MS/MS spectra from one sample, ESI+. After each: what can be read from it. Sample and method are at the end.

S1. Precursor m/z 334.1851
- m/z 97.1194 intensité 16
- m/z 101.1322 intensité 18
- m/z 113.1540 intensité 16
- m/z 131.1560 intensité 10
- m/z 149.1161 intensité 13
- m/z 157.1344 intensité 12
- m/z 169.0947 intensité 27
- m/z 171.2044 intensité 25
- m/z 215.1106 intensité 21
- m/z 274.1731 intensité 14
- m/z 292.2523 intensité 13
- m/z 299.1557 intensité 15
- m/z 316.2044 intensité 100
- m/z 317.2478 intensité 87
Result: Tentative composition C15H28NO7+. A better scan would help confirm this. RT = 22.1 min

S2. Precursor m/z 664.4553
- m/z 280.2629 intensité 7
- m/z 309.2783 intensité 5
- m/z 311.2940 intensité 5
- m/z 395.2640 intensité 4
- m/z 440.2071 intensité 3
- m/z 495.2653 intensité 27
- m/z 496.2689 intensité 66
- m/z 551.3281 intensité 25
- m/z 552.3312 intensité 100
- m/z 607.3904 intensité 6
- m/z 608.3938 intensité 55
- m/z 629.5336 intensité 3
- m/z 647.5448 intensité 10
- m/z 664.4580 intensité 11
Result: Tentative composition C42H64O4P+. What was isolated is the M+1 isotope of that ion. RT = 23.8 min

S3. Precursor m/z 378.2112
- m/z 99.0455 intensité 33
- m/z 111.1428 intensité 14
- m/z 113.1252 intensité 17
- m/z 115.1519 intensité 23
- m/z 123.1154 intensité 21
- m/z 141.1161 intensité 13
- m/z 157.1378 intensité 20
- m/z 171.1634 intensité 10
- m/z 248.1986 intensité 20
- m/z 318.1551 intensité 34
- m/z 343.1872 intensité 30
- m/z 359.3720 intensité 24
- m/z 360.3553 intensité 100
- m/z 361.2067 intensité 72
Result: Tentative composition C17H32NO8+. A better scan would help confirm this. RT = 22.7 min

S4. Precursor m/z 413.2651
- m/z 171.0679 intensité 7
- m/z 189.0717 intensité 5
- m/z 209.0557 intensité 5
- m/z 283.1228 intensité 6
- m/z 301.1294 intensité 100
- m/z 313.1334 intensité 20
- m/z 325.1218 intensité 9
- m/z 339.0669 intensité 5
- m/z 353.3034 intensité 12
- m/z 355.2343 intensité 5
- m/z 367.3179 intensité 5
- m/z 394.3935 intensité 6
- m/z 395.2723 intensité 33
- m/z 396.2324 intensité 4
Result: Tentative composition C24H38NaO4+. A better scan would help confirm this. RT = 23.0 min

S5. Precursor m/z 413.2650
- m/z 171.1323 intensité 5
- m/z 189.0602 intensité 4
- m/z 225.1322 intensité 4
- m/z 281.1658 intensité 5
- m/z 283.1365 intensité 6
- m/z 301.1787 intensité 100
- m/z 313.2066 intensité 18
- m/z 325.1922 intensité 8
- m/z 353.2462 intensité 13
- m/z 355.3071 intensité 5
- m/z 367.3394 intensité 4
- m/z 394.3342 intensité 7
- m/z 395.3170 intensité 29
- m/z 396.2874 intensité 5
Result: Tentative composition C24H38NaO4+. RT = 23.6 min.
Annotated peaks: 353.2462: C24H33O2+ (H5NaO2 lost); 301.1787: C19H25O3+ (C5H13NaO lost)

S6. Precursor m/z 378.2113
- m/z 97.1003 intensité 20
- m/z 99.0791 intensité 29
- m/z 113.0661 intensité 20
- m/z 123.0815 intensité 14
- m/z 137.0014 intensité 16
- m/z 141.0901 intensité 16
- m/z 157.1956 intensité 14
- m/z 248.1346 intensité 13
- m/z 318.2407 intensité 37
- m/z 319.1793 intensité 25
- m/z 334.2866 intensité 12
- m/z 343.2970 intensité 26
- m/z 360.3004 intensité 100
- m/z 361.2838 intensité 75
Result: Tentative composition C17H32NO8+. A better scan would help confirm this. RT = 23.4 min

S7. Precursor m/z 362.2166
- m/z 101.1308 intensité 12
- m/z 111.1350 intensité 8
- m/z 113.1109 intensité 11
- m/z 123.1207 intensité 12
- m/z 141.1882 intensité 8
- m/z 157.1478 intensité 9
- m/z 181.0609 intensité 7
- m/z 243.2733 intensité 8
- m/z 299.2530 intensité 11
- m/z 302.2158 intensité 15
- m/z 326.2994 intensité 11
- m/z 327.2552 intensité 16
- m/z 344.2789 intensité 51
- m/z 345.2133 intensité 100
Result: The ion is C17H32NO7+. A better scan would help confirm this. RT = 22.1 min

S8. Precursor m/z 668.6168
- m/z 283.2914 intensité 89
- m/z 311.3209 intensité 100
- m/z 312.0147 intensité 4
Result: Tentative composition C41H82NO5+. A better scan would help confirm this. RT = 23.7 min

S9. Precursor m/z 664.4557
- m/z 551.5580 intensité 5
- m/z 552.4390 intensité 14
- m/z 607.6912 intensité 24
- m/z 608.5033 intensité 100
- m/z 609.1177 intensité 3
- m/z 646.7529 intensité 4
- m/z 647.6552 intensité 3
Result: Tentative composition C42H64O4P+. What was isolated is the M+1 isotope of that ion. RT = 23.1 min

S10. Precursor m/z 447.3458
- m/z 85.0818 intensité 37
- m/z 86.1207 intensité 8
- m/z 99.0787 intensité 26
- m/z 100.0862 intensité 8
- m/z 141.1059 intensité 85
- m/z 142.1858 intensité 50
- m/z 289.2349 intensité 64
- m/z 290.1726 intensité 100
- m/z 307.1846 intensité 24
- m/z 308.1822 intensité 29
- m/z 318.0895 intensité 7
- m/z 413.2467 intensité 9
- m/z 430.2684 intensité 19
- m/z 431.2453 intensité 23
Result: Tentative composition C28H47O4+. Much of the strong signal is not assigned to this ion. RT = 22.6 min

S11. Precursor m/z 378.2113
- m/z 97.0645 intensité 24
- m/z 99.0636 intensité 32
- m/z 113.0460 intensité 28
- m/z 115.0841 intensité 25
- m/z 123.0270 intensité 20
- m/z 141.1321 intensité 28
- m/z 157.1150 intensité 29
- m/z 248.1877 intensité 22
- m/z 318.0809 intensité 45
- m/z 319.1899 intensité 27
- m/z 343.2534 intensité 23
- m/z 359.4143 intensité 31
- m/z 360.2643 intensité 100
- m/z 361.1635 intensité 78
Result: Tentative composition C17H32NO8+. A better scan would help confirm this. RT = 22.2 min

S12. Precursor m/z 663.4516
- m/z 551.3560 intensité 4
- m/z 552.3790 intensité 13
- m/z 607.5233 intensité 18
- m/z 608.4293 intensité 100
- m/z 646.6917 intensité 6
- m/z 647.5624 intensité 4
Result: The ion is C42H64O4P+. A better scan would help confirm this. RT = 23.4 min

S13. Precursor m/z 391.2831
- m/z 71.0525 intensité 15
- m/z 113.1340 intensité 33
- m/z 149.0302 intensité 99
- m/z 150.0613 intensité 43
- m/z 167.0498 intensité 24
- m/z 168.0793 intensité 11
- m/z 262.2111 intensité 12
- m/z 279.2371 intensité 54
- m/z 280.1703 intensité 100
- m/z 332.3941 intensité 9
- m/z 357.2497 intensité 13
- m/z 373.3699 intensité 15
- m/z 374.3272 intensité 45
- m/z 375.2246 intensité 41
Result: Tentative composition C24H39O4+. A better scan would help confirm this. Much of the strong signal is not assigned to this ion. RT = 22.7 min

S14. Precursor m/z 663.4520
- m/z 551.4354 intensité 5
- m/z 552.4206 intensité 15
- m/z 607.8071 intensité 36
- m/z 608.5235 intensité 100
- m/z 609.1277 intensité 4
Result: The ion is C42H64O4P+. A better scan would help confirm this. Much of the strong signal is not assigned to this ion. RT = 22.2 min

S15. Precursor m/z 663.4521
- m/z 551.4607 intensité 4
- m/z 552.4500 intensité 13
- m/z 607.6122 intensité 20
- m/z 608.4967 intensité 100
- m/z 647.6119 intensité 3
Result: The ion is C42H64O4P+. A better scan would help confirm this. Much of the strong signal is not assigned to this ion. RT = 22.9 min

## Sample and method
Acquired on: LTQ Velos ETD
Method: LC-MS/MS lipidomics positive mode
Run type: blank
Project: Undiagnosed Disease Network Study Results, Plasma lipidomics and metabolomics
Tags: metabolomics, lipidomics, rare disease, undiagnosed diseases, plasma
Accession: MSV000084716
